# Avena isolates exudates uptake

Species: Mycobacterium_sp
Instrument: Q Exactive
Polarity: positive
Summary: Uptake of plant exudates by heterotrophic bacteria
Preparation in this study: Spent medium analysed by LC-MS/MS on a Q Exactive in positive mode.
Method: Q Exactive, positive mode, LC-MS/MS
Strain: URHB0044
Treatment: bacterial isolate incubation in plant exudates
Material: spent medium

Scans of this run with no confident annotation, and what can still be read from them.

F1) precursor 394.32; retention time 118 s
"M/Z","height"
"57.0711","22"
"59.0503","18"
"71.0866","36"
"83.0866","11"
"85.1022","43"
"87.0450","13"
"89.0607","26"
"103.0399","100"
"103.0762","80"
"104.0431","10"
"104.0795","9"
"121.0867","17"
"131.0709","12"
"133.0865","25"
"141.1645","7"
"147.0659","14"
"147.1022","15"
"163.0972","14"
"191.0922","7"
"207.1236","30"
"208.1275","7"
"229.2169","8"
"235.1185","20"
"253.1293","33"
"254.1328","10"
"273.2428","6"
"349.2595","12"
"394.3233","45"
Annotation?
Low-mass fragments fit 147.1022 C7H15O3+, 141.1645 C10H21+, 133.0865 C6H13O3+, 131.0709 C6H11O3+, 121.0867 C5H13O3+, 103.0762 C5H11O2+, 103.0399 C4H7O3+, 89.0607 C4H9O2+, 87.0450 C4H7O2+, 85.1022 C6H13+, 83.0866 C6H11+, 71.0866 C5H11+. Commonly read as 133.0865 (polyethylene glycol unit), 89.0607 (polyethylene glycol unit), though other structures fit.

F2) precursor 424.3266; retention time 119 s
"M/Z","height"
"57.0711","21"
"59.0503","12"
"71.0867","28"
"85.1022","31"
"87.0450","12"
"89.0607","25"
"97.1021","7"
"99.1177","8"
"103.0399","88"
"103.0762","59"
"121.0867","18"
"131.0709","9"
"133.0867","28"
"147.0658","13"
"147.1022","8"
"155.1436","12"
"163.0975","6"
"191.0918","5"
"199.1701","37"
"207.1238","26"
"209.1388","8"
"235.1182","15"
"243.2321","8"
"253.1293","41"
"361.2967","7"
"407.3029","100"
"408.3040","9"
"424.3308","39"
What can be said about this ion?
Low-mass fragments fit 147.1022 C7H15O3+, 133.0867 C6H13O3+, 131.0709 C6H11O3+, 121.0867 C5H13O3+, 103.0762 C5H11O2+, 103.0399 C4H7O3+, 99.1177 C7H15+, 97.1021 C7H13+, 89.0607 C4H9O2+, 87.0450 C4H7O2+, 85.1022 C6H13+, 71.0867 C5H11+. Commonly read as 133.0867 (polyethylene glycol unit), 89.0607 (polyethylene glycol unit), though other structures fit.

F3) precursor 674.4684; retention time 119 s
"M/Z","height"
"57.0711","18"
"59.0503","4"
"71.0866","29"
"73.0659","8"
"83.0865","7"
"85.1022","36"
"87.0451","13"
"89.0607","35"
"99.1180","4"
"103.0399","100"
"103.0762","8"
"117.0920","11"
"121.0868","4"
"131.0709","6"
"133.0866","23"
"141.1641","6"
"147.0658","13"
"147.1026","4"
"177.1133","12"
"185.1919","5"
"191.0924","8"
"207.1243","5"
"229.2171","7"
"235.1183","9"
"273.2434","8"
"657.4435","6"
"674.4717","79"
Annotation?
Low-mass fragments fit 141.1641 C10H21+, 133.0866 C6H13O3+, 131.0709 C6H11O3+, 117.0920 C6H13O2+, 103.0762 C5H11O2+, 103.0399 C4H7O3+, 89.0607 C4H9O2+, 87.0451 C4H7O2+, 85.1022 C6H13+, 83.0865 C6H11+, 73.0659 C4H9O+, 71.0866 C5H11+. Commonly read as 133.0866 (polyethylene glycol unit), 89.0607 (polyethylene glycol unit), though other structures fit.

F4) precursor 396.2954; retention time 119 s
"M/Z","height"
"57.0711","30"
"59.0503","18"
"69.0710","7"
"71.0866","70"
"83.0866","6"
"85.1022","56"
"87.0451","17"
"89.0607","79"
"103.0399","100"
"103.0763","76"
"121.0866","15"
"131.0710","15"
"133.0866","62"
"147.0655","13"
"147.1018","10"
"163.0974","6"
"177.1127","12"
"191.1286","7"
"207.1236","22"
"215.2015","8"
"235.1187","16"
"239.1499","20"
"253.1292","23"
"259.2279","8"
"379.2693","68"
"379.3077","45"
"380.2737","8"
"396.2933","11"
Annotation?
Low-mass fragments fit 133.0866 C6H13O3+, 131.0710 C6H11O3+, 121.0866 C5H13O3+, 103.0763 C5H11O2+, 103.0399 C4H7O3+, 89.0607 C4H9O2+, 87.0451 C4H7O2+, 85.1022 C6H13+, 83.0866 C6H11+, 71.0866 C5H11+, 69.0710 C5H9+. Commonly read as 133.0866 (polyethylene glycol unit), 89.0607 (polyethylene glycol unit), though other structures fit.

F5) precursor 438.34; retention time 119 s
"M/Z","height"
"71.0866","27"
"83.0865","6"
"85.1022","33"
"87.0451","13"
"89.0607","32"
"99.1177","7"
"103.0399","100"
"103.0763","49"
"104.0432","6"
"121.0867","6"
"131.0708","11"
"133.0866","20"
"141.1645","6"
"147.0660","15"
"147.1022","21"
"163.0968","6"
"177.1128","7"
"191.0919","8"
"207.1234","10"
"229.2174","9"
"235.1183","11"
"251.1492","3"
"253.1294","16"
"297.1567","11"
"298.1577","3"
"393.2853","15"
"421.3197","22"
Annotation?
Low-mass fragments fit 141.1645 C10H21+, 133.0866 C6H13O3+, 121.0867 C5H13O3+, 103.0763 C5H11O2+, 103.0399 C4H7O3+, 99.1177 C7H15+, 89.0607 C4H9O2+, 87.0451 C4H7O2+, 85.1022 C6H13+, 83.0865 C6H11+, 71.0866 C5H11+. Commonly read as 133.0866 (polyethylene glycol unit), 89.0607 (polyethylene glycol unit), though other structures fit.

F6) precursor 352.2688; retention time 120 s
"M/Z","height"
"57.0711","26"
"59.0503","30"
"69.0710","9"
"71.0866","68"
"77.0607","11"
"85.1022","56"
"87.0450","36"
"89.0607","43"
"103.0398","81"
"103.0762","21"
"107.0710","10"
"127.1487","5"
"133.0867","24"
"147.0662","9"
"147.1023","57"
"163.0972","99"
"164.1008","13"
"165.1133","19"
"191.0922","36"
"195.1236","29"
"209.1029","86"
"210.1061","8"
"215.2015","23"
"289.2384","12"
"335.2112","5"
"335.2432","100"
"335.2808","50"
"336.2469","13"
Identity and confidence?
Low-mass fragments fit 147.1023 C7H15O3+, 133.0867 C6H13O3+, 107.0710 C4H11O3+, 103.0762 C5H11O2+, 103.0398 C4H7O3+, 89.0607 C4H9O2+, 87.0450 C4H7O2+, 85.1022 C6H13+, 77.0607 C3H9O2+, 71.0866 C5H11+, 69.0710 C5H9+. Commonly read as 133.0867 (polyethylene glycol unit), 89.0607 (polyethylene glycol unit), though other structures fit.

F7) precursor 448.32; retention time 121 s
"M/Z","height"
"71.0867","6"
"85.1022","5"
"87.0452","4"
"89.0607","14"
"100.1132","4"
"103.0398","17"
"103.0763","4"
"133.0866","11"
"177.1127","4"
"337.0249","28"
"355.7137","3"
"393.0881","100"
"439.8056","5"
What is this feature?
Low-mass fragments fit 133.0866 C6H13O3+, 103.0398 C4H7O3+, 89.0607 C4H9O2+, 71.0867 C5H11+.

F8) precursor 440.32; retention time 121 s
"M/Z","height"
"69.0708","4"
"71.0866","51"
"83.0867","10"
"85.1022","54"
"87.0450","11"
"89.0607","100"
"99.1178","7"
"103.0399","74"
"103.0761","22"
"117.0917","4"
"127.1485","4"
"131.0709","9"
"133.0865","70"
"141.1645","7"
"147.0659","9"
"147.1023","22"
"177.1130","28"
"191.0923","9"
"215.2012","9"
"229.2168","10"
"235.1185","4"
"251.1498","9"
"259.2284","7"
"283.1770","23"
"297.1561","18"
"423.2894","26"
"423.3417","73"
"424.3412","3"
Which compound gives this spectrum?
Low-mass fragments fit 147.1023 C7H15O3+, 141.1645 C10H21+, 133.0865 C6H13O3+, 131.0709 C6H11O3+, 103.0761 C5H11O2+, 103.0399 C4H7O3+, 99.1178 C7H15+, 89.0607 C4H9O2+, 87.0450 C4H7O2+, 85.1022 C6H13+, 83.0867 C6H11+, 71.0866 C5H11+. Commonly read as 133.0865 (polyethylene glycol unit), 89.0607 (polyethylene glycol unit), though other structures fit.

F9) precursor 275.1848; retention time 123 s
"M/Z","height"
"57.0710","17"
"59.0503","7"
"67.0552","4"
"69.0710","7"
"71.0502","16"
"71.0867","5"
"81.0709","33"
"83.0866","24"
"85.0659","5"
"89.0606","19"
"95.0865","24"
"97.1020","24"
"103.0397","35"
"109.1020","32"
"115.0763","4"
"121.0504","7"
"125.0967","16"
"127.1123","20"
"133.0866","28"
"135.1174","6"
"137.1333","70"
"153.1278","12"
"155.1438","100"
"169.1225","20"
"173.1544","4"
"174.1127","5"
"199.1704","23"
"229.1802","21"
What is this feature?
Low-mass fragments fit 155.1438 C10H19O+, 137.1333 C10H17+, 135.1174 C10H15+, 133.0866 C6H13O3+, 125.0967 C8H13O+, 109.1020 C8H13+, 103.0397 C4H7O3+, 97.1020 C7H13+, 95.0865 C7H11+, 89.0606 C4H9O2+, 83.0866 C6H11+, 81.0709 C6H9+, 71.0502 C4H7O+, 69.0710 C5H9+. Commonly read as 133.0866 (polyethylene glycol unit), 89.0606 (polyethylene glycol unit), though other structures fit.

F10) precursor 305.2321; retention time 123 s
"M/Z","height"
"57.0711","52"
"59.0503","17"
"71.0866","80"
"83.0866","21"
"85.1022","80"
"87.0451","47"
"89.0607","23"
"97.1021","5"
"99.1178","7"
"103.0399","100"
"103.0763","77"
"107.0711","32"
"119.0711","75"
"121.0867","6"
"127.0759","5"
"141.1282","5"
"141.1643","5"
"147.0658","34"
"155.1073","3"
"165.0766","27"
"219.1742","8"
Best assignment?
Low-mass fragments fit 141.1643 C10H21+, 121.0867 C5H13O3+, 119.0711 C5H11O3+, 107.0711 C4H11O3+, 103.0763 C5H11O2+, 103.0399 C4H7O3+, 99.1178 C7H15+, 97.1021 C7H13+, 89.0607 C4H9O2+, 87.0451 C4H7O2+, 85.1022 C6H13+, 83.0866 C6H11+, 71.0866 C5H11+. Commonly read as 89.0607 (polyethylene glycol unit), though other structures fit.

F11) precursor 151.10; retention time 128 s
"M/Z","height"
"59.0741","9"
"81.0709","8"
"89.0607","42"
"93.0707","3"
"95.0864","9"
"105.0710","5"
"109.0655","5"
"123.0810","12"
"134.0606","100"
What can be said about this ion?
Low-mass fragments fit 123.0810 C8H11O+, 95.0864 C7H11+, 81.0709 C6H9+.

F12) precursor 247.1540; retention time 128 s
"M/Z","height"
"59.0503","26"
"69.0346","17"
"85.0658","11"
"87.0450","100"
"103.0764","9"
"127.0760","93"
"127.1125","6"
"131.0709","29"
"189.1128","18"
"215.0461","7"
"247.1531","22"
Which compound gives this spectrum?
Low-mass fragments fit 131.0709 C6H11O3+, 127.1125 C8H15O+, 127.0760 C7H11O2+, 103.0764 C5H11O2+, 87.0450 C4H7O2+, 85.0658 C5H9O+, 69.0346 C4H5O+.

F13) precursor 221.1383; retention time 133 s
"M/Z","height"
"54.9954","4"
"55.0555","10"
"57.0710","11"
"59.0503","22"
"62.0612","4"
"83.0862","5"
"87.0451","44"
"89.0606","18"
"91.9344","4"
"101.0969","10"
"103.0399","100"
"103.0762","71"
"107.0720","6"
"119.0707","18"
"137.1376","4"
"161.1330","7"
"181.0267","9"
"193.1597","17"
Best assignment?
Low-mass fragments fit 161.1330 C12H17+, 119.0707 C5H11O3+, 103.0762 C5H11O2+, 103.0399 C4H7O3+, 101.0969 C6H13O+, 89.0606 C4H9O2+, 87.0451 C4H7O2+. Commonly read as 89.0606 (polyethylene glycol unit), though other structures fit.

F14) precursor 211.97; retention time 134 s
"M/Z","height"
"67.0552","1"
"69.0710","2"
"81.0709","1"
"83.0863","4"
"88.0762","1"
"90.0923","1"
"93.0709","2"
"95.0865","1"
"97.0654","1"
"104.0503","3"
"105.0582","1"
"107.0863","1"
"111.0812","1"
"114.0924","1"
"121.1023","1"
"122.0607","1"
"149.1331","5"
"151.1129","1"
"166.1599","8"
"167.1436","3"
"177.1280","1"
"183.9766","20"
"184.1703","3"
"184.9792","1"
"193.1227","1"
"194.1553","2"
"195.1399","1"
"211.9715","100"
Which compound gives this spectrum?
Unassigned.

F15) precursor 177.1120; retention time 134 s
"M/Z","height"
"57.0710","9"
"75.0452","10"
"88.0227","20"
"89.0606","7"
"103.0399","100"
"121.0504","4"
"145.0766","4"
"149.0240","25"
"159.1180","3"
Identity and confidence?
Low-mass fragments fit 103.0399 C4H7O3+, 89.0606 C4H9O2+, 75.0452 C3H7O2+.
